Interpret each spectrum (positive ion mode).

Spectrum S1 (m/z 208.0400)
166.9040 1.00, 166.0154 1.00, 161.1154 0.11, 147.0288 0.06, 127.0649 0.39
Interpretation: Reads as inorganic or metal-containing ion. This scan alone may not settle the call. Confidence 0.78. RT 24.0 min.

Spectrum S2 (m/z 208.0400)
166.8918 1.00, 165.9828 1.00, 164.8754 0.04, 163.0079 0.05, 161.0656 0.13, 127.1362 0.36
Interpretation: Reads as inorganic or metal-containing ion. This scan alone may not settle the call. Confidence 0.71. RT 23.9 min.

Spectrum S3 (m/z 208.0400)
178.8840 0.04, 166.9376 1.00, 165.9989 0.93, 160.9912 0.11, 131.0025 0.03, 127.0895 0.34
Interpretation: Reads as inorganic or metal-containing ion. This scan alone may not settle the call. Confidence 0.76. RT 24.1 min.

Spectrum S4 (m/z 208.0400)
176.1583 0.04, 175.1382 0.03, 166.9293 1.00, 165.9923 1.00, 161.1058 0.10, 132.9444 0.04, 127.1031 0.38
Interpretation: Reads as inorganic or metal-containing ion. This scan alone may not settle the call. Confidence 0.78. RT 24.0 min.

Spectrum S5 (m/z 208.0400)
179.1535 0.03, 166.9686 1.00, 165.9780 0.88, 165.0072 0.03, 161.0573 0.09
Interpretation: Reads as inorganic or metal-containing ion. This scan alone may not settle the call. Confidence 0.78. RT 24.0 min.

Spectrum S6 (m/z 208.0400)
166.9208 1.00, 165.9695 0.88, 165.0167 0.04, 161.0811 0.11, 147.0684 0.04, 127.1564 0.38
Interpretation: Reads as inorganic or metal-containing ion. This scan alone may not settle the call. Confidence 0.78. RT 24.0 min.

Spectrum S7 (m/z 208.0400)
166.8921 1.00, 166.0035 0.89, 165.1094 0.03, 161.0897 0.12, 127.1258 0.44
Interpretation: Reads as inorganic or metal-containing ion. This scan alone may not settle the call. Confidence 0.78. RT 24.1 min.

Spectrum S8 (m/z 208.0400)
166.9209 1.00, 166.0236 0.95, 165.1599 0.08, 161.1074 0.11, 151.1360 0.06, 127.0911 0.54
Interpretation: Reads as inorganic or metal-containing ion. This scan alone may not settle the call. Confidence 0.78. RT 24.0 min.

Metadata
Sample origin: Thalassiosira pseudonana
Instrument: Thermo Scientific LTQ FT Ultra
Preparation in this study: Extracts reconstituted in 90:10 water:acetonitrile; reverse-phase Synergi Fusion-RP column; LTQ FT Ultra, ESI positive, m/z 100-1000.
Extract: 90:10 water:acetonitrile
Method: reverse phase LC, LTQ FT Ultra, ESI positive
Project: MetaboLights MTBLS144 - GNPS Dissolved organic matter produced by Thalassiosira pseudonana
Tags: Thalassiosira pseudonana
Accession: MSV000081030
